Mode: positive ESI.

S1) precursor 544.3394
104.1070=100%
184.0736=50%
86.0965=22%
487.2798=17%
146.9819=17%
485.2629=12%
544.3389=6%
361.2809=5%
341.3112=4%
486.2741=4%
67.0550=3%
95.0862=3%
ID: C26H52NNaO7P+; most likely C26H52NO7P as [M+Na]+. No structure assigned. Eluted at 4.6 min.
Peak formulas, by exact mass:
- m/z 544.3389 precursor
- m/z 487.2798 C23H45NaO7P+ (loss of C3H7N)
- m/z 485.2629 C23H43NaO7P+ (loss of C3H9N)
- m/z 146.9819 C2H5NaO4P+
- m/z 104.1070 C5H14NO+
- m/z 86.0965 C5H12N+

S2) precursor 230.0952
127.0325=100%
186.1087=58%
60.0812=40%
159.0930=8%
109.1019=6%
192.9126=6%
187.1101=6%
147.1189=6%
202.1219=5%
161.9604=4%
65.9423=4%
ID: Ion formula probably C9H16N3O2S+. The call may need more than this one scan. Eluted at 2.1 min.
Peak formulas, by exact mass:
- m/z 127.0325 C5H7N2S+ (loss of C4H9NO2)
- m/z 109.1019 C8H13+ (loss of CH3N3O2S)
- m/z 60.0812 C3H10N+ (loss of C6H6N2O2S)

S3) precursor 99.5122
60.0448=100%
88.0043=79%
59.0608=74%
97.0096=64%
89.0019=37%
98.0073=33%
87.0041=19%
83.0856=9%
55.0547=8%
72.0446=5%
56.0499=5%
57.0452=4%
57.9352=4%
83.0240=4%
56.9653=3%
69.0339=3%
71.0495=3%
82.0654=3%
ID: No confident match or formula. Eluted at 4.3 min.

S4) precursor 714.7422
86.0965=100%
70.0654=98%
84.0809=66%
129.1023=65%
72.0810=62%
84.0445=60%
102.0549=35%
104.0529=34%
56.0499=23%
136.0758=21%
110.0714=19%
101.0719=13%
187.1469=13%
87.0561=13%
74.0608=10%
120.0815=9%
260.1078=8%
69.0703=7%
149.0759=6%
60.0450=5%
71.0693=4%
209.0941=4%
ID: Low-mass fragments fit 120.0815 C8H10N+, 102.0549 C4H8NO2+, 101.0719 C4H9N2O+, 87.0561 C3H7N2O+, 86.0965 C5H12N+, 84.0809 C5H10N+, 84.0445 C4H6NO+, 74.0608 C3H8NO+, 72.0810 C4H10N+, 70.0654 C4H8N+, 69.0703 C5H9+, 56.0499 C3H6N+. Eluted at 3.1 min.

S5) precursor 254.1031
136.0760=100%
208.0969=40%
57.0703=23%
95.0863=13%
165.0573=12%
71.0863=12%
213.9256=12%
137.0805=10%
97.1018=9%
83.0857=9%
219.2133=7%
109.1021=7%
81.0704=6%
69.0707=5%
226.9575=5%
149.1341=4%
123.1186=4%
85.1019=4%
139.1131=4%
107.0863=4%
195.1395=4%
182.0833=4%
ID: [M+H]+ of C12H15NO5, probably N-Lactoyl-tyrosine (N-Lac-Tyr), CC(O)C(=O)NC(Cc1ccc(O)cc1)C(=O)O. Class: Carboxylic acids and derivatives. Eluted at 1.6 min.
Possible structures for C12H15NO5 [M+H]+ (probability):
- N-Lactoyl-tyrosine (N-Lac-Tyr), CC(O)C(=O)NC(Cc1ccc(O)cc1)C(=O)O: 78%
- 3-hydroxypropionyl tyrosine, O=C(CCO)NC(Cc1ccc(O)cc1)C(=O)O: 6%
- something else: 16%
Peak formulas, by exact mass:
- m/z 208.0969 C11H14NO3+ (loss of CH2O2)
- m/z 165.0573 C12H7N+•
- m/z 136.0760 C8H10NO+ tyrosine immonium
- m/z 109.1021 C8H13+ (loss of C4H3NO5)
- m/z 107.0863 C8H11+ (loss of C4H5NO5)
- m/z 97.1018 C7H13+ (loss of C5H3NO5)
- m/z 95.0863 C7H11+ (loss of C5H5NO5)
- m/z 85.1019 C6H13+ (loss of C6H3NO5)
- m/z 83.0857 C6H11+ (loss of C6H5NO5)
- m/z 81.0704 C6H9+ (loss of C6H7NO5)
- m/z 71.0863 C5H11+ (loss of C7H5NO5)
- m/z 69.0707 C5H9+ (loss of C7H7NO5)
- m/z 57.0703 C4H9+ (loss of C8H7NO5)

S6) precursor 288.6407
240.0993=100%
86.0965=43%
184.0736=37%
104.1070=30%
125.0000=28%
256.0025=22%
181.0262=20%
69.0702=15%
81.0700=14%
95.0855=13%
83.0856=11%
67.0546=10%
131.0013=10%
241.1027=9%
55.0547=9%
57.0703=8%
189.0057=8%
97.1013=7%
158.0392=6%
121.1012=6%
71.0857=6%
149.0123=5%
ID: Low-mass fragments fit 86.0965 C5H12N+, 83.0856 C6H11+, 81.0700 C6H9+, 71.0857 C5H11+, 69.0702 C5H9+, 67.0546 C5H7+, 57.0703 C4H9+, 55.0547 C4H7+. Eluted at 3.7 min.

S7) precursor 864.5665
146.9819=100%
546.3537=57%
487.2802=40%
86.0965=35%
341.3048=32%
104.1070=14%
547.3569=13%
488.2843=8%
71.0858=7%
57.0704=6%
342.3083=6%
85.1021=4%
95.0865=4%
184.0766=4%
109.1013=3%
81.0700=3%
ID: Low-mass fragments fit 104.1070 C5H14NO+, 86.0965 C5H12N+, 71.0858 C5H11+, 57.0704 C4H9+. Eluted at 4.1 min.

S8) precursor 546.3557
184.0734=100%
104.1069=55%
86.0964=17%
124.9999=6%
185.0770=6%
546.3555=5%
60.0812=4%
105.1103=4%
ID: Likely the lipid LPC 20:3 (C28H52NO7P, [M+H]+). Eluted at 3.7 min.
Peak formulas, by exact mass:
- m/z 546.3555 precursor
- m/z 184.0734 C5H15NO4P+
- m/z 124.9999 C2H6O4P+
- m/z 104.1069 C5H14NO+
- m/z 86.0964 C5H12N+
- m/z 60.0812 C3H10N+

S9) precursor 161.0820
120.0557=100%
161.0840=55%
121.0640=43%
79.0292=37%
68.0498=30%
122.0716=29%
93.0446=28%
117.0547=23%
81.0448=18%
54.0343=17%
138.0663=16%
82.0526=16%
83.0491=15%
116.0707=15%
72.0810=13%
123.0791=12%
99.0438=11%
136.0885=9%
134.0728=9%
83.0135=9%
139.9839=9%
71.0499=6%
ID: Candidate ion formulas, none certain: C8H9N4+, score 0.79. Top candidate: [M+H]+ of C8H8N4. Assuming C8H9N4+: assigned ions: 122.0716 C6H8N3+, 120.0557 C6H6N3+, 93.0446 C5H5N2+, 81.0448 C4H5N2+, 79.0292 C4H3N2+, 68.0498 C4H6N+, 54.0343 C3H4N+. Eluted at 2.9 min.

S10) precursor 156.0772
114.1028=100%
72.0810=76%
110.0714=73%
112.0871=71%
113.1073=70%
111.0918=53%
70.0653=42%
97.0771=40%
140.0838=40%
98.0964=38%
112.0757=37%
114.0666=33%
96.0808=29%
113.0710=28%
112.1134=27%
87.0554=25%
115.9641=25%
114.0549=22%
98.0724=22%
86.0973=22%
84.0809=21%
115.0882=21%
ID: Ion formula probably C6H10N3O2+. Eluted at 2.9 min.

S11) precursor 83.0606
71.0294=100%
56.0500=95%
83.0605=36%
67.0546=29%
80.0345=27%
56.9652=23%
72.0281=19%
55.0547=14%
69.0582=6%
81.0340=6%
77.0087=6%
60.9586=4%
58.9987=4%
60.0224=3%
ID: Ion formula C4H7N2+; adduct and structure open. A better scan would help confirm this. Some main peaks are unassigned, so the spectrum may be mixed. Eluted at 0.6 min.

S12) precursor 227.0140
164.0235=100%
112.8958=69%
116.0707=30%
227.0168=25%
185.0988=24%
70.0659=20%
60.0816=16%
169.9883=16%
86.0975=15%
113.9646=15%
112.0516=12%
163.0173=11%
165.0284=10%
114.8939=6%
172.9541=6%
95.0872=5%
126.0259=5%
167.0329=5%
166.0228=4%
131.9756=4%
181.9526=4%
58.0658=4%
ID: No annotation. Eluted at 0.7 min.

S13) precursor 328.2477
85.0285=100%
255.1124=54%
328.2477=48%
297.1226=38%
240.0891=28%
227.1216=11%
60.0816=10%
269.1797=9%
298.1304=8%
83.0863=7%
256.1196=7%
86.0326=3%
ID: Ion formula C18H34NO4+; adduct and structure open. Eluted at 2.7 min.

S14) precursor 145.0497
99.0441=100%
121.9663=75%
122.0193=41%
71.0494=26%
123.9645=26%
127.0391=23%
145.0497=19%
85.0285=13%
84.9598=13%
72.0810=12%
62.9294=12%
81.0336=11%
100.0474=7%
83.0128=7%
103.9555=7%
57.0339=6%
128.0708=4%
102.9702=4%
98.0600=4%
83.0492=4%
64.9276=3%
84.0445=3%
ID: Ion formula C6H9O4+; adduct and structure open. Eluted at 1.6 min.

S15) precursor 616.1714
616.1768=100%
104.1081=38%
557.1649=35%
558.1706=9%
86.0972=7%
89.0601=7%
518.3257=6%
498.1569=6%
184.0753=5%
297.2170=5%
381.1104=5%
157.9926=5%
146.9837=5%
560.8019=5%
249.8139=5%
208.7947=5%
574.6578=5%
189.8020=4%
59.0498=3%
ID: Low-mass fragments fit 104.1081 C5H14NO+, 89.0601 C4H9O2+, 86.0972 C5H12N+, 59.0498 C3H7O+. Eluted at 3.5 min.

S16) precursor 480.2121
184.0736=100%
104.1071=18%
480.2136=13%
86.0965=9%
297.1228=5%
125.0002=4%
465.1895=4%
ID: Low-mass fragments fit 104.1071 C5H14NO+, 86.0965 C5H12N+. Eluted at 3.2 min.

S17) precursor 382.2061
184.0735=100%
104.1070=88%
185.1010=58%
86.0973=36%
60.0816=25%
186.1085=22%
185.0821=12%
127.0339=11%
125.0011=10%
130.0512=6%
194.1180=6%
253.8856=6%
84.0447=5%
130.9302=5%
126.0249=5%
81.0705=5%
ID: Low-mass fragments fit 104.1070 C5H14NO+, 86.0973 C5H12N+, 84.0447 C4H6NO+, 60.0816 C3H10N+. Eluted at 2.2 min.

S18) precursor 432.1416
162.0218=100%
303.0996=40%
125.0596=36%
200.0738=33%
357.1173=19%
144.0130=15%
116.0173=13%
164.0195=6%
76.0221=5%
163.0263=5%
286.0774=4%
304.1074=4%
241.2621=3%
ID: Mass differences fit C5H7NO3 to 303.0996. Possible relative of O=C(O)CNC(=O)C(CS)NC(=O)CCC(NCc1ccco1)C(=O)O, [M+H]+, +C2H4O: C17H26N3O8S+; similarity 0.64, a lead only. Eluted at 1.2 min.

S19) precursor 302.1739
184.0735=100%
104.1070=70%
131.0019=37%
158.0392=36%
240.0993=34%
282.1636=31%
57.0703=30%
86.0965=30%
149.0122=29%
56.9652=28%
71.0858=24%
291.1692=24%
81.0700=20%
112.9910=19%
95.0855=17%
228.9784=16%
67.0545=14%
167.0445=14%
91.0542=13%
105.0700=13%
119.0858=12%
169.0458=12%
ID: Low-mass fragments fit 119.0858 C9H11+, 105.0700 C8H9+, 104.1070 C5H14NO+, 95.0855 C7H11+, 91.0542 C7H7+, 86.0965 C5H12N+, 81.0700 C6H9+, 71.0858 C5H11+, 67.0545 C5H7+, 57.0703 C4H9+. Eluted at 4.2 min.

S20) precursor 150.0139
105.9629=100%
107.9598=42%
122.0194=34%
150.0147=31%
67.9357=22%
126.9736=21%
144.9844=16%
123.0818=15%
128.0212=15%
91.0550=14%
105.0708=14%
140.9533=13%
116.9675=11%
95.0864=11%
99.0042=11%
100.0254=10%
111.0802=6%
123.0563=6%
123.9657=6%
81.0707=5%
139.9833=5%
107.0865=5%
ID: Mass differences fit CO to 122.0194. Eluted at 2.0 min.

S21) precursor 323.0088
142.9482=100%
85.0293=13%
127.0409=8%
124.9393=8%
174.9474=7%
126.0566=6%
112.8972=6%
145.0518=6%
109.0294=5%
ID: Low-mass fragments fit 109.0294 C6H5O2+, 85.0293 C4H5O2+. Eluted at 0.8 min.

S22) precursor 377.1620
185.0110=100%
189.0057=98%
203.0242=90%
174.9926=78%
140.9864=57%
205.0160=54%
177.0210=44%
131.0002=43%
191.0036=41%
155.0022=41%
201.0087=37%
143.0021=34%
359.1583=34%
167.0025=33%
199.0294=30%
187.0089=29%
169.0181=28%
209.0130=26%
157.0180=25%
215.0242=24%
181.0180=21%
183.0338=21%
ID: Reads as metal adduct ion. Eluted at 4.0 min.

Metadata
Source: Mus musculus
Instrument: Q-Exactive
Preparation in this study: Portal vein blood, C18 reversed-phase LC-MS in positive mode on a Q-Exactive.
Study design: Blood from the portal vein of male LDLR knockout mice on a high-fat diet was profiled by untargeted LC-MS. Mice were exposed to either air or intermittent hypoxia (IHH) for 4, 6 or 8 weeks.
This injection: treatment: air (control); medium: high-fat diet; latitude and longitude as deposited: 32.84 N, 117.26 W; material: portal vein blood; method: C18 reversed-phase, positive mode, Q-Exactive; genotype: LDLR knockout; time: 4 weeks
Study: Mouse Blood Metabolites
